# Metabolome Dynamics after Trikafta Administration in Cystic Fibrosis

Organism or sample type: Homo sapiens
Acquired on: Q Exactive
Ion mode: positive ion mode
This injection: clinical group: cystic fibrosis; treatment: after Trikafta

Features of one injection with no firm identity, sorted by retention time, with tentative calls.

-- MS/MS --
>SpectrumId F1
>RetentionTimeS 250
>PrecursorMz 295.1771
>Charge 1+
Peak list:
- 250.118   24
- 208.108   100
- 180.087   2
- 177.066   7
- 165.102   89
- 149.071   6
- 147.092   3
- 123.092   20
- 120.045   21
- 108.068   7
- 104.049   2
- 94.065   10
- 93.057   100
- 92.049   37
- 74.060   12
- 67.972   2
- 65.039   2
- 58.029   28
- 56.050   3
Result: Mass differences fit C2H7N to 250.118. Small ions: 165.102 C9H13N2O+, 123.092 C7H11N2+, 94.065 C6H8N+, 92.049 C6H6N+, 74.060 C3H8NO+, 58.029 C2H4NO+. Formula candidates: C14H23N4O3+ 0.45. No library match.

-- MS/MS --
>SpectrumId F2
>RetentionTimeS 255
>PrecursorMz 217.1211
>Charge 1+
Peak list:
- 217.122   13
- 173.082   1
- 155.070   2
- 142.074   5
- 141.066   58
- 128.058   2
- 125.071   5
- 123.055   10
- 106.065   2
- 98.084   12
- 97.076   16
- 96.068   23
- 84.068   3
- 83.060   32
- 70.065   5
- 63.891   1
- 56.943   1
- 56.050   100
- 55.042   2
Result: Small ions: 97.076 C5H9N2+, 83.060 C4H7N2+, 56.050 C3H6N+. No formula scored well. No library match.

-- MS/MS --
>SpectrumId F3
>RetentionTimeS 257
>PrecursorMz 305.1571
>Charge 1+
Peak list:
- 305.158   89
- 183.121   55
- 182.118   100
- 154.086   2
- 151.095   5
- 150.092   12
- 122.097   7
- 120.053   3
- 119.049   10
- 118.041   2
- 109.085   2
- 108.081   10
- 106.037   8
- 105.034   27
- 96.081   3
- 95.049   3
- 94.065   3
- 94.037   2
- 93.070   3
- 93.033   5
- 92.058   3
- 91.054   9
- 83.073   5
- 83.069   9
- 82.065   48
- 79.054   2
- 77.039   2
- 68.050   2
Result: Tentative composition C17H22NO4+. What was isolated is the M+1 isotope of that ion. (p = 0.52)

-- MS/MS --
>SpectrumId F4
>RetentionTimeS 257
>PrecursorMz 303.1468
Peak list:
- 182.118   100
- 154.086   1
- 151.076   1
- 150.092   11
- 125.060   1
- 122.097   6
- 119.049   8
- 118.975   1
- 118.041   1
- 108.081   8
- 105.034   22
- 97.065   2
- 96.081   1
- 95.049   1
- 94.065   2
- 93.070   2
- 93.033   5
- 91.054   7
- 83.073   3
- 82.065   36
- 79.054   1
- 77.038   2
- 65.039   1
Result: Small ions: 150.092 C9H12NO+, 122.097 C8H12N+, 108.081 C7H10N+, 91.054 C7H7+, 82.065 C5H8N+. Formula candidates: C13H24N2O4P+ 0.46. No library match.

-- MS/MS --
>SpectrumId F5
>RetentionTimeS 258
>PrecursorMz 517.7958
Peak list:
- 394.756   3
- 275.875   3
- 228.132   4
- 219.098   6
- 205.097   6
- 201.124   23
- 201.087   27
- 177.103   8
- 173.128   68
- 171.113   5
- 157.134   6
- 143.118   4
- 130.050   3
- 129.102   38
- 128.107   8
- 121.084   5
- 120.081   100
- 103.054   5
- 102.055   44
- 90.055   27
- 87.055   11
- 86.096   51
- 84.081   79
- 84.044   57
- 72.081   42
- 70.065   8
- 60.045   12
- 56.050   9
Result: Small ions: 173.128 C8H17N2O2+, 157.134 C8H17N2O+, 129.102 C6H13N2O+, 128.107 C7H14NO+, 120.081 C8H10N+, 102.055 C4H8NO2+, 90.055 C3H8NO2+, 87.055 C3H7N2O+, 86.096 C5H12N+, 84.081 C5H10N+, 84.044 C4H6NO+, 72.081 C4H10N+, 70.065 C4H8N+, 60.045 C2H6NO+, 56.050 C3H6N+. Often a marker: 120.081 (phenylalanine immonium), 86.096 (leucine or isoleucine immonium), 84.081 (lysine or pipecolate immonium); isomers are possible. No formula scored well. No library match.

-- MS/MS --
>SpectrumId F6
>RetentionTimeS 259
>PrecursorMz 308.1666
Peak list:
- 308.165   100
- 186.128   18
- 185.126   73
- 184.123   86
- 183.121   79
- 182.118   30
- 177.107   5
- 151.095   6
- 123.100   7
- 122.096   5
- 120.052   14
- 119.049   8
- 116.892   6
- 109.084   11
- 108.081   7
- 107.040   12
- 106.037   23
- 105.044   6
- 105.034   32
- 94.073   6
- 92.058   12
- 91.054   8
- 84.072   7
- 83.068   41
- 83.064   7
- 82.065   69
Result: Small ions: 122.096 C8H12N+, 108.081 C7H10N+, 105.044 C6H5N2+, 91.054 C7H7+, 82.065 C5H8N+. No formula scored well. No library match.

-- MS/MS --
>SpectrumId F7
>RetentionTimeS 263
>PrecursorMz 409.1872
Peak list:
- 379.003   2
- 233.165   2
- 205.097   100 <C11H13N2O2+>
- 146.060   3
- 129.102   4 <C6H13N2O+>
- 120.081   10 <C8H10N+>
- 86.096   7 <C5H12N+>
- 72.081   3
- 72.008   2
- 70.066   2
- 56.050   72 <C3H6N+>
Result: Likely 4-hydroxyantipyrine, Cc1c(O)c(=O)n(-c2ccccc2)n1C (C11H12N2O2, [2M+H]+). Another ion of the same compound would help confirm this. (p = 0.70)

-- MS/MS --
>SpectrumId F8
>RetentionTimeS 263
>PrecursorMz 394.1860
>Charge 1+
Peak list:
- 394.185   62 <C20H28NO7+ precursor>
- 195.065   100 <C10H11O4+ (loss of C10H17NO3)>
- 185.080   1
- 182.118   81 <C10H16NO2+>
- 167.071   5 <C9H11O3+>
- 152.047   8
- 150.091   10 <C9H12NO+>
- 139.075   6 <C8H11O2+>
- 124.052   3
- 122.096   5 <C8H12N+>
- 122.036   2
- 119.049   8 <C8H7O+>
- 118.041   2
- 109.065   4
- 108.081   7 <C7H10N+>
- 96.081   1
- 96.057   2
- 95.049   2
- 94.065   2
- 93.070   2
- 93.034   2
- 91.054   7 <C7H7+>
- 83.073   3
- 82.065   23 <C5H8N+>
- 81.070   2
- 81.033   2
- 79.054   5 <C6H7+>
- 65.039   2
Result: [M+H]+ of C20H27NO7; best candidate, uncertain: COC(=O)C1C(OC(=O)c2cc(OC)c(OC)c(OC)c2)CC2CCC1N2C. Class: Benzene and substituted derivatives. (p = 0.67).
Chance of each structure for C20H27NO7 [M+H]+: COC(=O)C1C(OC(=O)c2cc(OC)c(OC)c(OC)c2)CC2CCC1N2C, p=0.67; not listed, p=0.33

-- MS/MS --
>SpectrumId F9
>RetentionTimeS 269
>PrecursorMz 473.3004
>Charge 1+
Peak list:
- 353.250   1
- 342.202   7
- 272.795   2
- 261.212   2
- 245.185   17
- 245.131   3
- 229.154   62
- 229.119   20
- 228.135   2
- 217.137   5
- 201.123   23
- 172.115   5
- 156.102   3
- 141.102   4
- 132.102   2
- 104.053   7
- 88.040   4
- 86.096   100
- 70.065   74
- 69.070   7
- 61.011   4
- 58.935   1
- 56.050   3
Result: Small ions: 86.096 C5H12N+, 70.065 C4H8N+, 69.070 C5H9+. Often a marker: 86.096 (leucine or isoleucine immonium), 70.065 (proline immonium); isomers are possible. Formula candidates: C27H41N2O5+ 0.21. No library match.

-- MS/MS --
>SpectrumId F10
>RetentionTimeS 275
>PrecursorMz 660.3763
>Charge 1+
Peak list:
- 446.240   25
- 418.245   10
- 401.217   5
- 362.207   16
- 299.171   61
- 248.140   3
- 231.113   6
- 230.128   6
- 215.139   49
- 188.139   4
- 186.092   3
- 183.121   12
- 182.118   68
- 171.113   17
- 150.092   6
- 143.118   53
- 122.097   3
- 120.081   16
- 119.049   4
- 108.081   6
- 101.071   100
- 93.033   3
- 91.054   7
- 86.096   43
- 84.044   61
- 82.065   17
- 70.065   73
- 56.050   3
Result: Small ions: 171.113 C8H15N2O2+, 150.092 C9H12NO+, 143.118 C7H15N2O+, 120.081 C8H10N+, 108.081 C7H10N+, 101.071 C4H9N2O+, 91.054 C7H7+, 86.096 C5H12N+, 84.044 C4H6NO+, 82.065 C5H8N+, 70.065 C4H8N+. Often a marker: 120.081 (phenylalanine immonium), 86.096 (leucine or isoleucine immonium), 84.044 (glutamate or glutamine fragment); isomers are possible. Formula candidates: C37H50N5O6+ 0.13. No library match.

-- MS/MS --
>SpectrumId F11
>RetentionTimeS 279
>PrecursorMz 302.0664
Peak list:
- 302.066   100 <C15H12NO6+ precursor>
- 287.043   3 <C14H9NO6+•>
- 286.036   4
- 259.047   8 <C13H9NO5+•>
- 258.040   11 <C13H8NO5+ (loss of C2H4O)>
- 255.211   2
- 242.044   8 <C13H8NO4+ (loss of C2H4O2)>
- 241.036   24 <C13H7NO4+•>
- 230.044   4
- 216.029   7 <C11H6NO4+ (loss of C4H6O2)>
- 214.050   5 <C12H8NO3+ (loss of C3H4O3)>
- 213.042   17 <C12H7NO3+•>
- 183.120   3
- 182.118   14
- 162.192   2
- 131.050   2 <C9H7O+ (loss of C6H5NO5)>
- 125.920   2
- 125.115   3
- 124.112   20
- 96.081   5
- 93.070   5
- 82.065   13
- 67.054   3 <C5H7+>
- 57.899   2
Result: Tentative composition C15H12NO6+. (p = 0.76).
Chance of each structure for C15H11NO6 [M+H]+: COc1c(O)cc2oc3cc(C)ncc3c(=O)c2c1C(=O)O, p=0.26; 8,9-dimethoxy-7-oxophenoxazine-2-carboxylic acid, COc1c2nc3cc(C(=O)O)ccc3oc-2cc(=O)c1OC, p=0.07; COc1cc2nc3cc(C(=O)O)ccc3oc-2c(OC)c1=O (in silico), p=0.03; not listed, p=0.64

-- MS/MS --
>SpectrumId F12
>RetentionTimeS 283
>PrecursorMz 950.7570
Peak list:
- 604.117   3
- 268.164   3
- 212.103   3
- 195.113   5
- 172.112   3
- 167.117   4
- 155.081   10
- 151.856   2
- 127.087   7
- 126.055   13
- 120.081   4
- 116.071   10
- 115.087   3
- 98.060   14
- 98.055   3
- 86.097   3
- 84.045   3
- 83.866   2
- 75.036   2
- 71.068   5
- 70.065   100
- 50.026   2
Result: Small ions: 155.081 C7H11N2O2+, 127.087 C6H11N2O+, 126.055 C6H8NO2+, 116.071 C5H10NO2+, 98.060 C5H8NO+, 70.065 C4H8N+. Often a marker: 70.065 (proline immonium); isomers are possible. No formula scored well. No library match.

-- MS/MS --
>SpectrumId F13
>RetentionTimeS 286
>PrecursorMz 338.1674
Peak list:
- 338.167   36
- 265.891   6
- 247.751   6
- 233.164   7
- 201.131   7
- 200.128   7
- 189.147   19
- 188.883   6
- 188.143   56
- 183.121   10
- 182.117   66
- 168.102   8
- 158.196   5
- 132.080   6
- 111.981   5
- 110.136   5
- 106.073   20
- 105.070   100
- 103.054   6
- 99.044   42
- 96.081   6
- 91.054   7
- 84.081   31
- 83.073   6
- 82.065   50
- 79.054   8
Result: Small ions: 132.080 C9H10N+, 105.070 C8H9+, 103.054 C8H7+, 99.044 C5H7O2+, 96.081 C6H10N+, 91.054 C7H7+, 84.081 C5H10N+, 82.065 C5H8N+, 79.054 C6H7+. Often a marker: 84.081 (lysine or pipecolate immonium); isomers are possible. No formula scored well. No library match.

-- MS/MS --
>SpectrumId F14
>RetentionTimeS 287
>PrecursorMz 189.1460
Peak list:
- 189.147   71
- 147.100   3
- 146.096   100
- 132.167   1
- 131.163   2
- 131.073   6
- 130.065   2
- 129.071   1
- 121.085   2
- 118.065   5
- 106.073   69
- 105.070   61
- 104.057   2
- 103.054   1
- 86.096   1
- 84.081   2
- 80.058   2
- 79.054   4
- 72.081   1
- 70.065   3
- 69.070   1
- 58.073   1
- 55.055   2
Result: No formula scored well. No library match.

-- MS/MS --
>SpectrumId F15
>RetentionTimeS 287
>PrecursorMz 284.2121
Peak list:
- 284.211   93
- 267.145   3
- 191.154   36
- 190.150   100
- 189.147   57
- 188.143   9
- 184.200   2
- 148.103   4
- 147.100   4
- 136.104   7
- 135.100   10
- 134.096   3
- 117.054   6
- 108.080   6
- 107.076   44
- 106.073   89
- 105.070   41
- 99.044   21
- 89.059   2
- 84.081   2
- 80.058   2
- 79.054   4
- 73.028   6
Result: Small ions: 105.070 C8H9+, 73.028 C3H5O2+. No formula scored well. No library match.

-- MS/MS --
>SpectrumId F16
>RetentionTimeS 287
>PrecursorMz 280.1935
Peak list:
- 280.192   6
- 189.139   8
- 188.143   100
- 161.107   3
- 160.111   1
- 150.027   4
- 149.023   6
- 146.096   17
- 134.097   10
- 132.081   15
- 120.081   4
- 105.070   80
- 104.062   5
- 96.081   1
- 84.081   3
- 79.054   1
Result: No formula scored well. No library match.

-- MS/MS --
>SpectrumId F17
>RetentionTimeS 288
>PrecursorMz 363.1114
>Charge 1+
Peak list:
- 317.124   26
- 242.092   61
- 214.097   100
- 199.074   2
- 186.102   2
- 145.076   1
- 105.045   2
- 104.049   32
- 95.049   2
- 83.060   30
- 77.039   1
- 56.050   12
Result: Small ions: 104.049 C7H6N+, 83.060 C4H7N2+, 56.050 C3H6N+. Formula candidates: C16H19N4O4S+ 0.09. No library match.

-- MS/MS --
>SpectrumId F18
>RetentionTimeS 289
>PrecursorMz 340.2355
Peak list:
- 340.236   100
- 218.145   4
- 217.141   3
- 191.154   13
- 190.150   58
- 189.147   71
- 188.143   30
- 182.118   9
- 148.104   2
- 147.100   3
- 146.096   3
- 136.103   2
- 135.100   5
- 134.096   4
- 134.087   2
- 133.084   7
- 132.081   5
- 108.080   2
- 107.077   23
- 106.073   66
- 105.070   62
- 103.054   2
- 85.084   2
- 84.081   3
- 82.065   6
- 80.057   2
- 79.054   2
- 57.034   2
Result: Small ions: 134.096 C9H12N+, 132.081 C9H10N+, 105.070 C8H9+, 82.065 C5H8N+. No formula scored well. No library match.

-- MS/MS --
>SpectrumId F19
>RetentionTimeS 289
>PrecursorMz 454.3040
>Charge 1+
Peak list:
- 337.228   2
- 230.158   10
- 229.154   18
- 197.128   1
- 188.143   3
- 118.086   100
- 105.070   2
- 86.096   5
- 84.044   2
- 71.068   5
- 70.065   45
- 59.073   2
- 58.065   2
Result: Small ions: 118.086 C5H12NO2+, 70.065 C4H8N+. Often a marker: 70.065 (proline immonium); isomers are possible. Formula candidates: C25H41N3NaO3+ 0.08. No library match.
